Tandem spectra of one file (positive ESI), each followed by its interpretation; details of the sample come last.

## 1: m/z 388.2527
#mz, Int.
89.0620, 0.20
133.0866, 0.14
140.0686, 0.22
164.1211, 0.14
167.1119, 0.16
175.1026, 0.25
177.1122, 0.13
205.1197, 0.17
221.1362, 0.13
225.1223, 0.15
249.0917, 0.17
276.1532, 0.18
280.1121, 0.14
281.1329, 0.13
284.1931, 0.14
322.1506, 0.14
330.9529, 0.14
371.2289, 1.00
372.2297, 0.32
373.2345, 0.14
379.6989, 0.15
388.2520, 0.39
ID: Losses from the precursor: NH3 to 371.2289. Ion formula C16H38NO9+; adduct and structure open. A better scan would help confirm this. Some main peaks are unassigned, so the spectrum may be mixed. Retention time: 150 s.

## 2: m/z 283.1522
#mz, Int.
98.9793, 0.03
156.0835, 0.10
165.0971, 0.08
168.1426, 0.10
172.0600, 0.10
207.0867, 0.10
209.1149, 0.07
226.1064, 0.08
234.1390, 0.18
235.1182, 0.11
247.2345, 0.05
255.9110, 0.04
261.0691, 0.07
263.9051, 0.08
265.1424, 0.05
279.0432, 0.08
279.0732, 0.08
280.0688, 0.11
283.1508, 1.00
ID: Losses from the precursor: H2O to 265.1424. Best ion formula, uncertain: C15H23O5+. A better scan would help confirm this. Retention time: 150 s.

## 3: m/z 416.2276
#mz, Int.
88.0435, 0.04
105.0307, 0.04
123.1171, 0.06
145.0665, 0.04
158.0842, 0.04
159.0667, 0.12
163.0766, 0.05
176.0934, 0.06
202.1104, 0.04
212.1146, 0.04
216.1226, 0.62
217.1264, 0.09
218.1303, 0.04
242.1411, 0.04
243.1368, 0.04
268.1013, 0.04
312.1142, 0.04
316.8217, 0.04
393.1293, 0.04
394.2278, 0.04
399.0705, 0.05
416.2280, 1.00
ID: Likely formula C20H33NO8 ([M+H]+, ion C20H34NO8+). A better scan would help confirm this. Retention time: 154 s.
Structure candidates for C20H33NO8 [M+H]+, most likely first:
COC(=O)CCC(=O)OCCN1C(C)(C)CC(OC(=O)CCC(=O)O)CC1(C)C (in silico): 16%
not listed: 84%

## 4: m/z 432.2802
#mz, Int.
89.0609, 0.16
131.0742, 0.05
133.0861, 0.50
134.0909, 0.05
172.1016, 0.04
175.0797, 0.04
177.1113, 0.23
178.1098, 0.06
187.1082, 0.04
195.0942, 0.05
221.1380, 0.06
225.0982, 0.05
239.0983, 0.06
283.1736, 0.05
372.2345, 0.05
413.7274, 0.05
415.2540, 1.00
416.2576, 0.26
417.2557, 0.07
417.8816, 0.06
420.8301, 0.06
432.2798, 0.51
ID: Losses from the precursor: NH3 to 415.2540. Likely Nonaethylene glycol, OCCOCCOCCOCCOCCOCCOCCOCCOCCO (C18H38O10, [M+NH4]+). Retention time: 155 s.
Structure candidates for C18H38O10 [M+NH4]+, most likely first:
Nonaethylene glycol, OCCOCCOCCOCCOCCOCCOCCOCCOCCO: 82%
not listed: 18%

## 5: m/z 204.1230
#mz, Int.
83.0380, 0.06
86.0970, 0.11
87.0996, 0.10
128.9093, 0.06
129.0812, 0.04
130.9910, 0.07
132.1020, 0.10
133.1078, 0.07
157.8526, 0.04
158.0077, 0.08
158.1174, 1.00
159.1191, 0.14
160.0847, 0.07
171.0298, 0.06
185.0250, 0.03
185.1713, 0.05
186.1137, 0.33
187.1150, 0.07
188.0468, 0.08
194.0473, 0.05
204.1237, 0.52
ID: Losses from the precursor: H2O to 186.1137, CH2O2 to 158.1174. Ion formula C9H18NO4+; adduct and structure open. A better scan would help confirm this. Retention time: 158 s.

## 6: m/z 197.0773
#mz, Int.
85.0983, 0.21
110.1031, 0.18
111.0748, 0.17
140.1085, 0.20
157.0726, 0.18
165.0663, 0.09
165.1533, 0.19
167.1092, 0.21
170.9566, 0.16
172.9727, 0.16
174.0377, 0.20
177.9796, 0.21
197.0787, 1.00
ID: Best ion formula, uncertain: C8H14NaO4+. A better scan would help confirm this. Retention time: 161 s.

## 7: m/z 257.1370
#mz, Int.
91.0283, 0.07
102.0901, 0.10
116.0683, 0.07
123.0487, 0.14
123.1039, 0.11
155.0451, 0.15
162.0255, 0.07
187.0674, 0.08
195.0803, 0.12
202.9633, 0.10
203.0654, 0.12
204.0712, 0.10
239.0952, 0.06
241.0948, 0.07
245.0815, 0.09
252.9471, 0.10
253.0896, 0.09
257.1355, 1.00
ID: Best ion formula, uncertain: C11H22NaO5+. This ion alone may not settle the call. Retention time: 162 s.

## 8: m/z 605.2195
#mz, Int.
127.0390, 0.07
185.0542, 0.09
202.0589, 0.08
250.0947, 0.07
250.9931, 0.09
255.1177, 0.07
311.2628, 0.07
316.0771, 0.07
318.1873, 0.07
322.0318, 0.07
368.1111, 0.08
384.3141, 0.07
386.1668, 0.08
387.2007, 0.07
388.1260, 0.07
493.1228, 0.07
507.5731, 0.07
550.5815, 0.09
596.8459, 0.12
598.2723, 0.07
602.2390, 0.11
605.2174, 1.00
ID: Best ion formula, uncertain: C28H38NaO13+. A better scan would help confirm this. Retention time: 164 s.

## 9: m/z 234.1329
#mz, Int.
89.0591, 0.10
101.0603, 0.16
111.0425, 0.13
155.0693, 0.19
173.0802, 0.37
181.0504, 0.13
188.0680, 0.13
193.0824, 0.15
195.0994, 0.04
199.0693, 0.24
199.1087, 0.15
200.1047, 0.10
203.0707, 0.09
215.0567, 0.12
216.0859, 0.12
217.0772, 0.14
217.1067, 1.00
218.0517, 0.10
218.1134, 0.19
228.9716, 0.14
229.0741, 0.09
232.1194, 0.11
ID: Losses from the precursor: NH3 to 217.1067. Best ion formula, uncertain: C10H20NO5+. Retention time: 165 s.
Structure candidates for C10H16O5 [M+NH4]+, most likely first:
Lactone G (AA-DEG), O=C1CCCCC(=O)OCCOCCO1: 12%
not listed: 88%

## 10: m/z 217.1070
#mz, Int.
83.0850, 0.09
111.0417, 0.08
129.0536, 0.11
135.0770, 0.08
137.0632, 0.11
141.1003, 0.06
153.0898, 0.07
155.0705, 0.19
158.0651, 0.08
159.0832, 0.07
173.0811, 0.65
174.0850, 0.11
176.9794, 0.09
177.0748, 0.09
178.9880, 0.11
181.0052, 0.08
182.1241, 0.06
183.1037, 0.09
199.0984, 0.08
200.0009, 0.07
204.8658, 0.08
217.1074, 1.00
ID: Losses from the precursor: H2O to 199.0984, CH2O2 + H2O to 153.0898. Tentatively Lactone G (AA-DEG), O=C1CCCCC(=O)OCCOCCO1 (C10H16O5, [M+H]+). A better scan would help confirm this. Retention time: 165 s.
Structure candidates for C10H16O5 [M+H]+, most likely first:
Lactone G (AA-DEG), O=C1CCCCC(=O)OCCOCCO1: 58%
not listed: 42%

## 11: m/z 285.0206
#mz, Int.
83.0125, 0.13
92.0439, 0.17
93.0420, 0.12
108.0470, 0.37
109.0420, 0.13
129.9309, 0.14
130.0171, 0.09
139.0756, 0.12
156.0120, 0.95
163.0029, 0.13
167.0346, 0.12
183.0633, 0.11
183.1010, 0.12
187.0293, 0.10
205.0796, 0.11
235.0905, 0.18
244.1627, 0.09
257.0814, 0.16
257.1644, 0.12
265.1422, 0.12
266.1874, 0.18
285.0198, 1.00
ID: Tentatively Sulfachloropyridazine, Nc1ccc(S(=O)(=O)Nc2ccc(Cl)nn2)cc1 (C10H9ClN4O2S, [M+H]+). Retention time: 165 s.

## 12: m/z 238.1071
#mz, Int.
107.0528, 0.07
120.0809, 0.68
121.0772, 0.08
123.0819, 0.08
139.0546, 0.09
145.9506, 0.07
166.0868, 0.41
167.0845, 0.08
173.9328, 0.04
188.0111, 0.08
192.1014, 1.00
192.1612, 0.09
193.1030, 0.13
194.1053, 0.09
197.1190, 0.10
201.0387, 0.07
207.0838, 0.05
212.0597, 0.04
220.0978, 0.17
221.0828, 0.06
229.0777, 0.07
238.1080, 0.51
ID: Losses from the precursor: H2O to 220.0978, CH2O2 to 192.1014. Tentatively N-lactoyl-phenylalanine, CC(O)C(=O)NC(Cc1ccccc1)C(=O)O (C12H15NO4, [M+H]+). Retention time: 168 s.
Structure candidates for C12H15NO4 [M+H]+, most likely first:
N-lactoyl-phenylalanine, CC(O)C(=O)NC(Cc1ccccc1)C(=O)O: 58%
3-hydroxypropionyl phenylalanine, O=C(CCO)NC(Cc1ccccc1)C(=O)O: 7%
not listed: 35%

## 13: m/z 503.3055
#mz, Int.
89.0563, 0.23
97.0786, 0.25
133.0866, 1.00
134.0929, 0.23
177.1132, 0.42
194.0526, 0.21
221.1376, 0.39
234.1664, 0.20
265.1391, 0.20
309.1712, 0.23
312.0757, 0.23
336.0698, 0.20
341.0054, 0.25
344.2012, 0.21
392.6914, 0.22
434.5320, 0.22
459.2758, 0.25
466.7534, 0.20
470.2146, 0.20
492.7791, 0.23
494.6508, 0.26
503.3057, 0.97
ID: Likely undecaethylene glycol, OCCOCCOCCOCCOCCOCCOCCOCCOCCOCCOCCO (C22H46O12, [M+H]+). Some main peaks are unassigned, so the spectrum may be mixed. Retention time: 168 s.

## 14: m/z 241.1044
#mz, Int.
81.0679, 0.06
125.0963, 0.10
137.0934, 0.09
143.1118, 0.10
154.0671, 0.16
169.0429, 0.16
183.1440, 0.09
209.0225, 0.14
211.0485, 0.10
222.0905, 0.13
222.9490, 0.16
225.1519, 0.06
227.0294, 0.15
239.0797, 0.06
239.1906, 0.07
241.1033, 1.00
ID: Best ion formula, uncertain: C10H18NaO5+. This ion alone may not settle the call. Retention time: 172 s.

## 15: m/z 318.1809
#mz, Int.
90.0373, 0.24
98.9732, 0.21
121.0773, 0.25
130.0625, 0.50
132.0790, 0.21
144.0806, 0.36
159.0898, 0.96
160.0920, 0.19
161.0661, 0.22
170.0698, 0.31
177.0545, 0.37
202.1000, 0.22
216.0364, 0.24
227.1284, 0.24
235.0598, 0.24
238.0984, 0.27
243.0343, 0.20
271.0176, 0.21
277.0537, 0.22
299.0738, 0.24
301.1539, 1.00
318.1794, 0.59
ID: Losses from the precursor: NH3 to 301.1539. Best ion formula, uncertain: C17H24N3O3+. Retention time: 173 s.
Structure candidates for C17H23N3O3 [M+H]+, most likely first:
tryptophylisoleucine, CCC(C)C(NC(=O)C(N)Cc1c[nH]c2ccccc12)C(=O)O: 30%
CC(C)CC(NC(=O)C(N)Cc1c[nH]c2ccccc12)C(=O)O: 10%
not listed: 60%

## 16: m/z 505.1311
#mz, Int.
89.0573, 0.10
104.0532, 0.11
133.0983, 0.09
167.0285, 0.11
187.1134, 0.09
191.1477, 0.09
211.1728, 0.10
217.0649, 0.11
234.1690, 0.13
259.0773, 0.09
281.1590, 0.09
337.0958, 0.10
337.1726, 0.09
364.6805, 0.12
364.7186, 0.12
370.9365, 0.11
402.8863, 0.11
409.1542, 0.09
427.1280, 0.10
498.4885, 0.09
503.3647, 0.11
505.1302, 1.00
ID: Ion formula C22H26NaO12+; adduct and structure open. This ion alone may not settle the call. Retention time: 174 s.

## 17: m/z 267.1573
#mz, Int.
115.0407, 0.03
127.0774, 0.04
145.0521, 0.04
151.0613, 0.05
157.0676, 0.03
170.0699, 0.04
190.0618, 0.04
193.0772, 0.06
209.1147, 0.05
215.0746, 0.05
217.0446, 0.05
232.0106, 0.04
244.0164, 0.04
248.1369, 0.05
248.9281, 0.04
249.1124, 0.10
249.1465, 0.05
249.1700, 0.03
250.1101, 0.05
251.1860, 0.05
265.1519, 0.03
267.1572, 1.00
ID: Losses from the precursor: H2O to 249.1465. Best ion formula, uncertain: C15H23O4+. A better scan would help confirm this. Retention time: 175 s.

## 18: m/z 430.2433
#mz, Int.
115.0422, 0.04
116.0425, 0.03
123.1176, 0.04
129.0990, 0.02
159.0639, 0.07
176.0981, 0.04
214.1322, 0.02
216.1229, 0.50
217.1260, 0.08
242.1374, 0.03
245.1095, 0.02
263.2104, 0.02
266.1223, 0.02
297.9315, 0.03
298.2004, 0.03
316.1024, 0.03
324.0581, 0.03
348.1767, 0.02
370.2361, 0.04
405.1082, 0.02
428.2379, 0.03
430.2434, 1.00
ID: Tentatively COC(=O)CCC(=O)OCCN1C(C)(C)CC(OC(=O)CCC(=O)OC)CC1(C)C (C21H35NO8, [M+H]+). A better scan would help confirm this. Retention time: 178 s.
Structure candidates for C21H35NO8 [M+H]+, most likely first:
COC(=O)CCC(=O)OCCN1C(C)(C)CC(OC(=O)CCC(=O)OC)CC1(C)C: 60%
not listed: 40%

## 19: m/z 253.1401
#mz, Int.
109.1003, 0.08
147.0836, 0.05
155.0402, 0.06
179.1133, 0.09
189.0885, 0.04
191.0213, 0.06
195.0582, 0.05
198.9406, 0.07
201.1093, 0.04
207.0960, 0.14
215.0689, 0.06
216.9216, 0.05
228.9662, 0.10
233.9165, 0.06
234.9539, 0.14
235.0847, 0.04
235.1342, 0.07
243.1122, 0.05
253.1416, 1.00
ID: Best ion formula, uncertain: C12H22NaO4+. A better scan would help confirm this. Retention time: 179 s.

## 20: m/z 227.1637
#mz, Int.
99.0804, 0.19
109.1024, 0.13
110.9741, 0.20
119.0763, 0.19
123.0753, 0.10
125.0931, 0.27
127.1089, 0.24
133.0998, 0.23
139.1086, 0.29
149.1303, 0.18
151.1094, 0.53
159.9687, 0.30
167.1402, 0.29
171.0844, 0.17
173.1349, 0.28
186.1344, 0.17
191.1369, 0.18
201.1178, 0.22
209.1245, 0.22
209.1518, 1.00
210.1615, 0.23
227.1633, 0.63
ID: Losses from the precursor: H2O to 209.1518. Ion formula C13H23O3+; adduct and structure open. A better scan would help confirm this. Some main peaks are unassigned, so the spectrum may be mixed. Retention time: 180 s.

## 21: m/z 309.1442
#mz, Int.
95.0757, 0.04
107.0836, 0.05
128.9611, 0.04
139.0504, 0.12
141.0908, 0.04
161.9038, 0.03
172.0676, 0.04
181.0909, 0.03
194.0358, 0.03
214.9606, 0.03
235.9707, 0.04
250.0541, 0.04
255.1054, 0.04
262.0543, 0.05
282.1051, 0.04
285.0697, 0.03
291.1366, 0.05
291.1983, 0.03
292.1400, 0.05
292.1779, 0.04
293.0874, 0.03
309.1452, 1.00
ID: Losses from the precursor: H2O to 291.1366. Best ion formula, uncertain: C15H21N2O5+. A better scan would help confirm this. Retention time: 181 s.

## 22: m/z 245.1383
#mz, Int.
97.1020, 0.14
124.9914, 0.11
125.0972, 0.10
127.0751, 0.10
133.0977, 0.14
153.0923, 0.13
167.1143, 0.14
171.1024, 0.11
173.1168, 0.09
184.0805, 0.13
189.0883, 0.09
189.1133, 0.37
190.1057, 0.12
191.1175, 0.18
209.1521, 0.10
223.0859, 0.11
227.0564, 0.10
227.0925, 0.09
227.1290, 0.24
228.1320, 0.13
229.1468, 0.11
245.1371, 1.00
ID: Losses from the precursor: H2O to 227.1290. Best ion formula, uncertain: C12H21O5+. A better scan would help confirm this. Retention time: 181 s.

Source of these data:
Source: Homo sapiens
Acquired on: maXis
Clinical group: healthy
Material: skin swab, chest
Method: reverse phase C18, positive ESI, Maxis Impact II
Time: Week 7
Study: Lululemon clothes study
Accession: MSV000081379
